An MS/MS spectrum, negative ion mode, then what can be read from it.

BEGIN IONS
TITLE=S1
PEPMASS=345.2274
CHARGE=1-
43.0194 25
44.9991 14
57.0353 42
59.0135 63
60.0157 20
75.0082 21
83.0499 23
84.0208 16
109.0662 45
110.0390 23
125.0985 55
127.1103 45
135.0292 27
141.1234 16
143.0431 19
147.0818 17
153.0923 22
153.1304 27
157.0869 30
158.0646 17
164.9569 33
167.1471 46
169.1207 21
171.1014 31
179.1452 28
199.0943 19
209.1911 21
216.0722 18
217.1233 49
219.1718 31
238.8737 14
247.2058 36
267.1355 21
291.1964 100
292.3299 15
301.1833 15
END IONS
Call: Ion formula probably C18H33O6-. Eluted at 0.9 min. Energy setting: 20.
Fragment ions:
43.0194 C2H3O-
44.9991 CHO2-
57.0353 C3H5O-
59.0135 C2H3O2-
75.0082 C2H3O3-
83.0499 C5H7O-
109.0662 C7H9O-
135.0292 C4H7O5-
147.0818 C10H11O-
153.0923 C9H13O2-
157.0869 C8H13O3-
171.1014 C9H15O3-
209.1911 C14H25O-
247.2058 C17H27O-
291.1964 C18H27O3-

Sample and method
Source given for the study: Mesocricetus auratus
MS platform: Agilent 6545 QTOF
Sample metadata: material: Brain; chromatography: Reversed phase; Agilent InfinityLab Poroshell 120 EC-C18 (100 x 3mm,2.7um)
Dataset: Advanced Lipidomics Using UHPLC-ESI-QTOF-MS/MS Reveals Novel Lipids in Hibernating Syrian Hamsters
